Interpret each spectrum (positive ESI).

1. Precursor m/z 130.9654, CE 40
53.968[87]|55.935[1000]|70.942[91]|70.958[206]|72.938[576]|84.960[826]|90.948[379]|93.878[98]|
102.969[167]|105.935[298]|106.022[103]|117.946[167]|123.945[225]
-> Likely inorganic or metal-containing ion. The spectrum may be mixed. Retention 2.3 min.

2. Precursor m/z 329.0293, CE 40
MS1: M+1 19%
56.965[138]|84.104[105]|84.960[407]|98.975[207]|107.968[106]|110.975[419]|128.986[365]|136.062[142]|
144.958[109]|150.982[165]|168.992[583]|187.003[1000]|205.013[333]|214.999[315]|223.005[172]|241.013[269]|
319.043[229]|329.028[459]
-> Probably not a sample metabolite as such: calcium adduct ion, CaC10H13N2O8+. Retention 2.3 min.

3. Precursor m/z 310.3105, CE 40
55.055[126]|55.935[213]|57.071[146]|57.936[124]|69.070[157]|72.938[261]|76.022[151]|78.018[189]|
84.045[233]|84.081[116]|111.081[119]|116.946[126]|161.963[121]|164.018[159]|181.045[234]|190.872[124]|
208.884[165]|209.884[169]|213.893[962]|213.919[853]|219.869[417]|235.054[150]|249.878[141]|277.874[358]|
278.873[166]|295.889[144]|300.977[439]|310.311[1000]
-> Best ion formula, uncertain: C20H40NO+. The call may need more than this one scan. Some main peaks are unassigned, so the spectrum may be mixed. The spectrum may be mixed. Retention 2.3 min.

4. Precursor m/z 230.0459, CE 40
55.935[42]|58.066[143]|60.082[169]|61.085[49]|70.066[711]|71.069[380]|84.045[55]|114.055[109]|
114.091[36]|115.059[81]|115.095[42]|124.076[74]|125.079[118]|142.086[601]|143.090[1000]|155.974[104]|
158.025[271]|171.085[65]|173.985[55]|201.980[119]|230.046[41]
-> No confident formula. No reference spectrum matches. The spectrum may be mixed. Retention 2.3 min.

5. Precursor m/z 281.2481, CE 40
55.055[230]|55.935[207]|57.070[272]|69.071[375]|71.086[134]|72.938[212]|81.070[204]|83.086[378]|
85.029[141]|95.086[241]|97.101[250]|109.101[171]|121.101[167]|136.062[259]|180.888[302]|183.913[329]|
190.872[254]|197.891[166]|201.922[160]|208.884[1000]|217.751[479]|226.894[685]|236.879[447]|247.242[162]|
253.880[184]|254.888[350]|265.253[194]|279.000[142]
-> Low-mass fragments fit 121.101 C9H13+, 109.101 C8H13+, 97.101 C7H13+, 95.086 C7H11+, 85.029 C4H5O2+, 83.086 C6H11+, 81.070 C6H9+, 71.086 C5H11+, 69.071 C5H9+, 57.070 C4H9+, 55.055 C4H7+. No confident formula. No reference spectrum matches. The spectrum may be mixed. Retention 2.3 min.

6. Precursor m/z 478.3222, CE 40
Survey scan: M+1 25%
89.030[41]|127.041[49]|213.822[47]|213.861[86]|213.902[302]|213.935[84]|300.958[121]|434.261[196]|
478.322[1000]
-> Composition C33H40N3+; not identified further. A better scan would help confirm this. Retention 2.3 min.

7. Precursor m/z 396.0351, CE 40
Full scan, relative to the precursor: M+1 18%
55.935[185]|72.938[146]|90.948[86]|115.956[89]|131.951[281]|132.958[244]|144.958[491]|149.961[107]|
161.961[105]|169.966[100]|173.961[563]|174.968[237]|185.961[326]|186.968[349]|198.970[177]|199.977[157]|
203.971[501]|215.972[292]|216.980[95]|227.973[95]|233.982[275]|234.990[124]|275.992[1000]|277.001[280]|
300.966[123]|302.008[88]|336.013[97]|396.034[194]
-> Likely inorganic or metal-containing ion. Retention 2.3 min.

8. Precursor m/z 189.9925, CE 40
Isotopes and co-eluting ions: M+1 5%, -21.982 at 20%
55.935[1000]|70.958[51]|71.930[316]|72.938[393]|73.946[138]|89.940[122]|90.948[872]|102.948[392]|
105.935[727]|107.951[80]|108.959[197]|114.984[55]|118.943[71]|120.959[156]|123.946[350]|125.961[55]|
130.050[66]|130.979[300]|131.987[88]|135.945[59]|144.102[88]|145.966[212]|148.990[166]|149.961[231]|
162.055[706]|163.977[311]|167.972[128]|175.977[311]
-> Likely inorganic or metal-containing ion. Retention 2.3 min.

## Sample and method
Organism or sample type: Triticum aestivum
Acquired on: Thermo Q Exactive HF-X Orbitrap
Material: grain
Extract: 80% methanol
Strain: Zhoumai 22
Method: positive polarity, C18
This injection: chromatography: Reversed phase; Thermo Hypersil GOLD C18 (100 x 2.1mm, 1.9um); cultivar: ZM22
Title: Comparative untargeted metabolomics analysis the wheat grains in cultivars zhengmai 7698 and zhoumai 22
